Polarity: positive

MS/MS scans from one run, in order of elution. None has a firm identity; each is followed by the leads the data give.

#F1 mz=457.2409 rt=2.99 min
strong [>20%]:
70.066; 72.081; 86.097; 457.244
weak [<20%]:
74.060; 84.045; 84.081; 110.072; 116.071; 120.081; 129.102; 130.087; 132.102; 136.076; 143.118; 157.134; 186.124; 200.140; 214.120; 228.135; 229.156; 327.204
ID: By mass alone: 157.134 C8H17N2O+, 136.076 C8H10NO+, 130.087 C6H12NO2+, 120.081 C8H10N+, 116.071 C5H10NO2+, 86.097 C5H12N+, 84.081 C5H10N+, 84.045 C4H6NO+, 74.060 C3H8NO+, 72.081 C4H10N+, 70.066 C4H8N+. Often a marker: 120.081 (phenylalanine immonium), 86.097 (leucine or isoleucine immonium), 70.066 (proline immonium); isomers are possible. Ranked ion formulas (unconfirmed): C19H33N6O7+, score 0.16. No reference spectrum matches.

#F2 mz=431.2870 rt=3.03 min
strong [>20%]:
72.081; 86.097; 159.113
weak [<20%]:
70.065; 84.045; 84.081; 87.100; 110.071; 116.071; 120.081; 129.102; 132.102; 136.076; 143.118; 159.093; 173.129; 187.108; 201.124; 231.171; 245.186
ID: Tentative composition C20H39N4O6+. This ion alone may not settle the call. Estimated probability 0.71.
Assigned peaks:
m/z 70.065 C4H8N+
m/z 72.081 C4H10N+
m/z 84.045 C4H6NO+
m/z 84.081 C5H10N+
m/z 86.097 C5H12N+
m/z 110.071 C5H8N3+
m/z 116.071 C5H10NO2+
m/z 120.081 C8H10N+
m/z 129.102 C6H13N2O+
m/z 132.102 C6H14NO2+
m/z 136.076 C8H10NO+
m/z 143.118 C7H15N2O+
m/z 159.093 C10H11N2+
m/z 159.113 C7H15N2O2+
m/z 173.129 C8H17N2O2+
m/z 187.108 C8H15N2O3+
m/z 201.124 C9H17N2O3+
m/z 231.171 C11H23N2O3+
m/z 245.186 C12H25N2O3+

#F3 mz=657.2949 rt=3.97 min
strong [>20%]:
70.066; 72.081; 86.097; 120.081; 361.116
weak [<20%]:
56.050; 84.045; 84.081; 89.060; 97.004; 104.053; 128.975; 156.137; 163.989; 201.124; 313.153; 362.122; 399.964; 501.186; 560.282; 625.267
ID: Losses from the precursor: CH4O to 625.267. By mass alone: 120.081 C8H10N+, 89.060 C4H9O2+, 86.097 C5H12N+, 84.081 C5H10N+, 84.045 C4H6NO+, 72.081 C4H10N+, 70.066 C4H8N+, 56.050 C3H6N+. Often a marker: 120.081 (phenylalanine immonium), 86.097 (leucine or isoleucine immonium), 70.066 (proline immonium); isomers are possible. Formula: undetermined. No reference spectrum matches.

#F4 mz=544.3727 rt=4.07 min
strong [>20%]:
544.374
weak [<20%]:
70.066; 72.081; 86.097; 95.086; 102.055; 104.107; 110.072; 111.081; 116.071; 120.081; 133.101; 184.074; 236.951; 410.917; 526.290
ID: By mass alone: 120.081 C8H10N+, 116.071 C5H10NO2+, 104.107 C5H14NO+, 102.055 C4H8NO2+, 95.086 C7H11+, 86.097 C5H12N+, 72.081 C4H10N+, 70.066 C4H8N+. Often a marker: 104.107 (choline), 70.066 (proline immonium); isomers are possible. Ranked ion formulas (unconfirmed): C27H56NNaO6P+, score 0.09. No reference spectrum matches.

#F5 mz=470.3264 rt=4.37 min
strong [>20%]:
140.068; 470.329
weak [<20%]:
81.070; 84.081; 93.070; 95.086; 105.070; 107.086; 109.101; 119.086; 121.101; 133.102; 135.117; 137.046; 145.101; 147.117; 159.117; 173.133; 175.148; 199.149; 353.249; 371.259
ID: By mass alone: 173.133 C13H17+, 159.117 C12H15+, 147.117 C11H15+, 145.101 C11H13+, 135.117 C10H15+, 133.102 C10H13+, 121.101 C9H13+, 119.086 C9H11+, 109.101 C8H13+, 107.086 C8H11+, 105.070 C8H9+, 95.086 C7H11+, 93.070 C7H9+, 84.081 C5H10N+, 81.070 C6H9+. Formula: undetermined. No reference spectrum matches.

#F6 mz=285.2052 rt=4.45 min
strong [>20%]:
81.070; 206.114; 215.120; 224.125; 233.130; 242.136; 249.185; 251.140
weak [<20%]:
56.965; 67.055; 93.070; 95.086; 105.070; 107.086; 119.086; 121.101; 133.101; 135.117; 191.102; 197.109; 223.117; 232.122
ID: Tentative composition C16H29O4+. Some main peaks are unassigned, so the spectrum may be mixed.

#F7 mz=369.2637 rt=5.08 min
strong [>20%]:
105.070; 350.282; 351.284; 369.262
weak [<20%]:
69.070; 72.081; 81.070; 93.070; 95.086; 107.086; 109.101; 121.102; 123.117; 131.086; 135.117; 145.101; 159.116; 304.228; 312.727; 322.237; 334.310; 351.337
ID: Tentative composition C19H38NaO5+. This ion alone may not settle the call.

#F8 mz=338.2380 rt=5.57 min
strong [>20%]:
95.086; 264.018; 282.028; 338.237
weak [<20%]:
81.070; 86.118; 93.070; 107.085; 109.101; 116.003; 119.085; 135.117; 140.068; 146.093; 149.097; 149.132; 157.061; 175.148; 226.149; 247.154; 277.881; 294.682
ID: By mass alone: 135.117 C10H15+, 119.085 C9H11+, 109.101 C8H13+, 107.085 C8H11+, 95.086 C7H11+, 93.070 C7H9+, 81.070 C6H9+. Formula: undetermined. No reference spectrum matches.
